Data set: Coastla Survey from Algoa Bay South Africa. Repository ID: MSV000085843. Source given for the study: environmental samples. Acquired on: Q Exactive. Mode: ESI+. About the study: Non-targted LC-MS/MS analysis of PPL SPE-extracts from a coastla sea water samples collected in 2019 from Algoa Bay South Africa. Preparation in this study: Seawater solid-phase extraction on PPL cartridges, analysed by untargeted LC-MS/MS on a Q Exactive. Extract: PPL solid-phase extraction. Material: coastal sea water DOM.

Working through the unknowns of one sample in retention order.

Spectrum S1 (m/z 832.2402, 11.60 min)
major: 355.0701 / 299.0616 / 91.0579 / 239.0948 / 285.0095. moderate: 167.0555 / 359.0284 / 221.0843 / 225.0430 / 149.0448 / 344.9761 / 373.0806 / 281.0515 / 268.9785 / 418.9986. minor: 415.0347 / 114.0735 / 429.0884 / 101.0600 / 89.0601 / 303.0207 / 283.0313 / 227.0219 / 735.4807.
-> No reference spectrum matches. No confident formula. Low-mass fragments fit 149.0448 C5H9O5+, 101.0600 C5H9O2+, 89.0601 C4H9O2+.

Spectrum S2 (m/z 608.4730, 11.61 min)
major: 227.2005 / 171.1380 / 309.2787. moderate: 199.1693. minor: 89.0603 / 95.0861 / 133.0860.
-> [M+NH4]+ of C32H62O9; a weak lead is CCCCCCCCCCCC(=O)OCCOCCOCCOCCOCCOCCOC(=O)CCCCCCC or something close to it.
Fragment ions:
- m/z 95.0861 C7H11+
- m/z 171.1380 C10H19O2+
- m/z 199.1693 C12H23O2+
- m/z 227.2005 C14H27O2+
- m/z 309.2787 C20H37O2+
Structure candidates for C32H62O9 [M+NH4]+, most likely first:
- CCCCCCCCCCCC(=O)OCCOCCOCCOCCOCCOCCOC(=O)CCCCCCC 0.66
- CCCCCCCCCCCC(=O)OCCOCCOCCOCCOCCOCCOC(=O)C(CC)CCCC 0.09
- other 0.25

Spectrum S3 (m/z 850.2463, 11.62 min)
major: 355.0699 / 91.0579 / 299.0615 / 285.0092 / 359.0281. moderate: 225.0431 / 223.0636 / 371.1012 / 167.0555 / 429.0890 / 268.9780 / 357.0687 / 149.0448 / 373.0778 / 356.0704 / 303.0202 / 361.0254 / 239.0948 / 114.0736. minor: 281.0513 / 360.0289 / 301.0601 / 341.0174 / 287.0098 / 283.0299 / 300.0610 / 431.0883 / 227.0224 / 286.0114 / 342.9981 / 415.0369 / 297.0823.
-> Reads as siloxane background ion.

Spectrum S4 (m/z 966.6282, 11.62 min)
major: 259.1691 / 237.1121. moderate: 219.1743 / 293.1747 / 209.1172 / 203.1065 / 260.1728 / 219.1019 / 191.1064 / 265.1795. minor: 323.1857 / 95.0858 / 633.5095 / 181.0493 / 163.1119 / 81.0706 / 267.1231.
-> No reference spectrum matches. No confident formula. Low-mass fragments fit 163.1119 C11H15O+, 95.0858 C7H11+.

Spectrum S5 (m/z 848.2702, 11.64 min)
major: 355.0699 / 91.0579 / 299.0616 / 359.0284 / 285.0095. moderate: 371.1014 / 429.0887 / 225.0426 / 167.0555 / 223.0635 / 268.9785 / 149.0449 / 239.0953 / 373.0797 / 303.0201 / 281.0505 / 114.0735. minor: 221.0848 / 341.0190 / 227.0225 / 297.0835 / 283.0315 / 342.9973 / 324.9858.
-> Reads as siloxane background ion.

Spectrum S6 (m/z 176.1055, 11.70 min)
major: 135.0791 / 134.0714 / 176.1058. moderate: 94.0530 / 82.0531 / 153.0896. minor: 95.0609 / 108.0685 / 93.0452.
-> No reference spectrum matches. No confident formula. Low-mass fragments fit 134.0714 C7H8N3+.

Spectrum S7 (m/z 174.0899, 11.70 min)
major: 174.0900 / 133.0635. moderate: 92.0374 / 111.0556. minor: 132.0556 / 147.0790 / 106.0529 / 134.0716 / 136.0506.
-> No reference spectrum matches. No confident formula. Mass differences fit HCN to 147.0790. Low-mass fragments fit 134.0716 C7H8N3+, 132.0556 C7H6N3+.

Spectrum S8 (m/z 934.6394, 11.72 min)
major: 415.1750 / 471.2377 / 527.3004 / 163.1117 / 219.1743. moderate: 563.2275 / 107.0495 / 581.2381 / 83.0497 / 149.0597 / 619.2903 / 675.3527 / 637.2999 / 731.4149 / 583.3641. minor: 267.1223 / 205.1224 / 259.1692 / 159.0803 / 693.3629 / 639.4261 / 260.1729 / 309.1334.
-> Likely CC(C)(C)c1cc(CCC(=O)OCC(CO)(COC(=O)CCc2cc(C(C)(C)C)c(O)c(C(C)(C)C)c2)COC(=O)CCc2cc(C(C)(C)C)c(O)c(C(C)(C)C)c2)cc(C(C)(C)C)c1O (C56H84O10, [M+NH4]+).
Fragment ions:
- m/z 83.0497 C5H7O+
- m/z 107.0495 C7H7O+ hydroxybenzyl
- m/z 149.0597 C9H9O2+
- m/z 159.0803 C11H11O+
- m/z 163.1117 C11H15O+
- m/z 205.1224 C13H17O2+
- m/z 219.1743 C15H23O+
- m/z 259.1692 C17H23O2+
- m/z 309.1334 C16H21O6+
- m/z 415.1750 C23H27O7+
- m/z 471.2377 C27H35O7+
- m/z 527.3004 C31H43O7+
- m/z 581.2381 C32H37O10+
- m/z 583.3641 C35H51O7+
- m/z 639.4261 C39H59O7+
- m/z 693.3629 C40H53O10+
Structure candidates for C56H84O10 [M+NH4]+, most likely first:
- CC(C)(C)c1cc(CCC(=O)OCC(CO)(COC(=O)CCc2cc(C(C)(C)C)c(O)c(C(C)(C)C)c2)COC(=O)CCc2cc(C(C)(C)C)c(O)c(C(C)(C)C)c2)cc(C(C)(C)C)c1O 0.75
- other 0.25

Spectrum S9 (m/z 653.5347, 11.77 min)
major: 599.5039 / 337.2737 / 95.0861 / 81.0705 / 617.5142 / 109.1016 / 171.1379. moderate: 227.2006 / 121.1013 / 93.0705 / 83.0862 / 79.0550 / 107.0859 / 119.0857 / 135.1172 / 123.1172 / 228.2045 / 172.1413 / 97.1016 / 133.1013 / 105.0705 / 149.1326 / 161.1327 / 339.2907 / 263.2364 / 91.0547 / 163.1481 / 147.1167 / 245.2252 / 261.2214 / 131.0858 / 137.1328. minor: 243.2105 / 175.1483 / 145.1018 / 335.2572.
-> Tentative composition C39H73O7+.
Fragment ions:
- m/z 79.0550 C6H7+
- m/z 81.0705 C6H9+
- m/z 83.0862 C6H11+
- m/z 91.0547 C7H7+
- m/z 93.0705 C7H9+
- m/z 95.0861 C7H11+
- m/z 97.1016 C7H13+
- m/z 105.0705 C8H9+
- m/z 107.0859 C8H11+
- m/z 109.1016 C8H13+
- m/z 119.0857 C9H11+
- m/z 123.1172 C9H15+
- m/z 131.0858 C10H11+
- m/z 135.1172 C10H15+
- m/z 137.1328 C10H17+
- m/z 147.1167 C11H15+
- m/z 149.1326 C11H17+
- m/z 161.1327 C12H17+
- m/z 163.1481 C12H19+
- m/z 171.1379 C10H19O2+
- m/z 175.1483 C13H19+
- m/z 227.2006 C14H27O2+
- m/z 243.2105 C18H27+
- m/z 261.2214 C18H29O+
- m/z 337.2737 C21H37O3+
- m/z 339.2907 C21H39O3+
- m/z 599.5039 C39H67O4+ (3 H2O lost)
- m/z 617.5142 C39H69O5+ (2 H2O lost)

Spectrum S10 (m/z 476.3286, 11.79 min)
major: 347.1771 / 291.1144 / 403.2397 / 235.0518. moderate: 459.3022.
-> [M+NH4]+ of C28H43O3P; best candidate, uncertain: bis(2,4-ditert-butylphenyl) hydrogen phosphite, CC(C)(C)c1ccc(OP(O)Oc2ccc(C(C)(C)C)cc2C(C)(C)C)c(C(C)(C)C)c1. Likely class: Benzene and substituted derivatives.
Fragment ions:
- m/z 235.0518 C12H12O3P+
- m/z 291.1144 C16H20O3P+
- m/z 347.1771 C20H28O3P+
- m/z 403.2397 C24H36O3P+ (C4H11N lost)
- m/z 459.3022 C28H44O3P+ (NH3 lost)
Structure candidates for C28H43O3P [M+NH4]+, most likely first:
- bis(2,4-ditert-butylphenyl) hydrogen phosphite, CC(C)(C)c1ccc(OP(O)Oc2ccc(C(C)(C)C)cc2C(C)(C)C)c(C(C)(C)C)c1 0.57
- other 0.43

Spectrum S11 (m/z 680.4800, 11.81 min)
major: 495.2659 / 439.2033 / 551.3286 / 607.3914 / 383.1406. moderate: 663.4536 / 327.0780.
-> Likely Tris(2,4-di-tert-butylphenyl)phosphate, CC(C)(C)c1ccc(OP(=O)(Oc2ccc(C(C)(C)C)cc2C(C)(C)C)Oc2ccc(C(C)(C)C)cc2C(C)(C)C)c(C(C)(C)C)c1 (C42H63O4P, [M+NH4]+). Likely class: Organic phosphoric acids and derivatives.
Fragment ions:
- m/z 327.0780 C18H16O4P+
- m/z 383.1406 C22H24O4P+
- m/z 439.2033 C26H32O4P+
- m/z 495.2659 C30H40O4P+
- m/z 551.3286 C34H48O4P+
- m/z 607.3914 C38H56O4P+ (C4H11N lost)
- m/z 663.4536 C42H64O4P+ (NH3 lost)
Structure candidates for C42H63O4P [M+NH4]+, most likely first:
- Tris(2,4-di-tert-butylphenyl)phosphate, CC(C)(C)c1ccc(OP(=O)(Oc2ccc(C(C)(C)C)cc2C(C)(C)C)Oc2ccc(C(C)(C)C)cc2C(C)(C)C)c(C(C)(C)C)c1 0.84
- other 0.16

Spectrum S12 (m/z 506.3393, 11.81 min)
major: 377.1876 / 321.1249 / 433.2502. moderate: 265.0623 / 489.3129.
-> [M+NH4]+ of C29H45O4P; best candidate, uncertain: bis(2,4-ditert-butylphenyl) methyl phosphate, COP(=O)(Oc1ccc(C(C)(C)C)cc1C(C)(C)C)Oc1ccc(C(C)(C)C)cc1C(C)(C)C.
Fragment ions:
- m/z 265.0623 C13H14O4P+
- m/z 321.1249 C17H22O4P+
- m/z 377.1876 C21H30O4P+
- m/z 433.2502 C25H38O4P+ (C4H11N lost)
- m/z 489.3129 C29H46O4P+ (NH3 lost)
Structure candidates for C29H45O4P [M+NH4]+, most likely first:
- bis(2,4-ditert-butylphenyl) methyl phosphate, COP(=O)(Oc1ccc(C(C)(C)C)cc1C(C)(C)C)Oc1ccc(C(C)(C)C)cc1C(C)(C)C 0.64
- other 0.36

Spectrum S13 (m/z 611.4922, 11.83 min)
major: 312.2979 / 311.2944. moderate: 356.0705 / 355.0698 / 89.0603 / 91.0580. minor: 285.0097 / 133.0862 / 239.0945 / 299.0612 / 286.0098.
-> Tentative composition C32H68NO9+. What was isolated is the M+1 isotope of that ion.

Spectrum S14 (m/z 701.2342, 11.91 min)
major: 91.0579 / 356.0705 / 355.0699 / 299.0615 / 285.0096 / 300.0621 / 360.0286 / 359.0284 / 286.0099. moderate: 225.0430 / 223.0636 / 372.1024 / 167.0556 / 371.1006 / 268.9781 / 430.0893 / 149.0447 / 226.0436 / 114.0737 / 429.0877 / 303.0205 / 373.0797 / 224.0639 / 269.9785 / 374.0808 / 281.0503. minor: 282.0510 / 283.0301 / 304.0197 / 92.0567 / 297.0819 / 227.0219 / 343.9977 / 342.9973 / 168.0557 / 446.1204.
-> Reads as siloxane background ion.

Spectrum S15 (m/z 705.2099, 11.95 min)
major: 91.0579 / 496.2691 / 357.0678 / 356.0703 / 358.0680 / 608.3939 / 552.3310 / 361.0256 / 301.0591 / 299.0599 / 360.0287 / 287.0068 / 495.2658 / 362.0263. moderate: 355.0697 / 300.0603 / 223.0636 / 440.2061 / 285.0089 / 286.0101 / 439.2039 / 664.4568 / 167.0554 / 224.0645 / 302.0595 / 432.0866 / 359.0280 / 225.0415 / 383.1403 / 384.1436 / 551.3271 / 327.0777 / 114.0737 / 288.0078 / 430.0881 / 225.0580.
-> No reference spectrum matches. No confident formula.

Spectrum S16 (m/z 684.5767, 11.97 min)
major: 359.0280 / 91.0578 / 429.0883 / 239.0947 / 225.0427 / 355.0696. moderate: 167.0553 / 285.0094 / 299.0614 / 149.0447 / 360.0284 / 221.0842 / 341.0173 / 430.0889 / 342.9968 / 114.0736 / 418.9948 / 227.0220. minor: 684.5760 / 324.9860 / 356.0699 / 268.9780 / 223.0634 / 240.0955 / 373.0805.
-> Reads as siloxane background ion.
